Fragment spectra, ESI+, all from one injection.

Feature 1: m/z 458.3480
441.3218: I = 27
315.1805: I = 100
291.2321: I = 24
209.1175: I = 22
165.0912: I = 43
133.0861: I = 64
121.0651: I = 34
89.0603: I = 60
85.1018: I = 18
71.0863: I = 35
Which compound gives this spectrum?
[M+NH4]+ of C25H44O6; a weak lead is CCCCCCCCCc1ccc(OCCOCCOCCOCCOCCO)cc1 or something close to it. Observed at 446 s.
Peaks:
- 71.0863 C5H11+
- 85.1018 C6H13+
- 121.0651 C8H9O+
- 165.0912 C10H13O2+
- 209.1175 C12H17O3+
- 315.1805 C16H27O6+
- 441.3218 C25H45O6+ (loss of NH3)
Candidates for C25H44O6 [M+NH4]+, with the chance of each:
- CCCCCCC(C)(C)c1ccc(OCCOCCOCCOCCOCCO)cc1: 0.28
- CCCCCCCCCc1ccc(OCCOCCOCCOCCOCCO)cc1: 0.14
- not listed: 0.58

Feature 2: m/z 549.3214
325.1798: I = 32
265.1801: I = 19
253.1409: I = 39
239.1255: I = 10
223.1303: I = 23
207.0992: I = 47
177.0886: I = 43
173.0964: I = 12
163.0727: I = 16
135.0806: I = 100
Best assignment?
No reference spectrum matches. No formula scored well. Small ions: 135.0806 C9H11O+. Observed at 450 s.

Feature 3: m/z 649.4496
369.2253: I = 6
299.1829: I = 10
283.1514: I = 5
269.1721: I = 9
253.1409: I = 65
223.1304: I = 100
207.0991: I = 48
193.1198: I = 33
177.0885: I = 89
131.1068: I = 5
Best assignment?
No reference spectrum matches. Tentative formulas, best first: C32H66NaO11+ (96% of fragment height). Small ions: 131.1068 C7H15O2+. Observed at 450 s.

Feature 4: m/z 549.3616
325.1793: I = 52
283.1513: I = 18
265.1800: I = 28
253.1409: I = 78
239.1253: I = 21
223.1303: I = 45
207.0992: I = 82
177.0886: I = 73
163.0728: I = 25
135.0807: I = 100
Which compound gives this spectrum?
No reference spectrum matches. No formula scored well. Small ions: 135.0807 C9H11O+. Observed at 450 s.

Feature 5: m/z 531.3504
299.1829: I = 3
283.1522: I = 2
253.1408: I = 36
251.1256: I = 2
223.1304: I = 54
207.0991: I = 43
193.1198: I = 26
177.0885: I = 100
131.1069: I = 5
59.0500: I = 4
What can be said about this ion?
Tentative composition C31H48NO6+. What was isolated is the M+1 isotope of that ion. Observed at 453 s.

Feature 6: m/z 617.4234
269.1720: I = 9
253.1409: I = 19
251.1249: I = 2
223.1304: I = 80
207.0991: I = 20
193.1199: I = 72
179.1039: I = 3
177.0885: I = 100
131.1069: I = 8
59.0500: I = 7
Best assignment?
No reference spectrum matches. No formula scored well. Small ions: 131.1069 C7H15O2+, 59.0500 C3H7O+. Observed at 453 s.

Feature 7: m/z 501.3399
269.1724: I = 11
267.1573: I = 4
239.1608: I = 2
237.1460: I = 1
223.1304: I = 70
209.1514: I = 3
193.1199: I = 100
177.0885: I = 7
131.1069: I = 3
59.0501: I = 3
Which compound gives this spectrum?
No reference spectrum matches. Tentative formulas, best first: C25H50NaO8+ (95% of fragment height). Observed at 456 s.

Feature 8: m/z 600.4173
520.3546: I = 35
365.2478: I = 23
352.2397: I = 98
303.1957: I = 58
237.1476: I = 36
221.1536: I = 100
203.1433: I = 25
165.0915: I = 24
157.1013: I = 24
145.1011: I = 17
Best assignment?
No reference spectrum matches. Tentative formulas, best first: C36H59NO4P+ (100% of fragment height). Small ions: 157.1013 C12H13+, 145.1011 C11H13+. Observed at 457 s.

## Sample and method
Organism or sample type: Juniperus communis
MS platform: Orbitrap Fusion
Study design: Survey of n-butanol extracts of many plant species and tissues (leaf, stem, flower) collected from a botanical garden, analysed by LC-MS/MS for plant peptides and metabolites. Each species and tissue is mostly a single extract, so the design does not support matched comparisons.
Material: stem
Setting: botanical garden, adult live plants
Data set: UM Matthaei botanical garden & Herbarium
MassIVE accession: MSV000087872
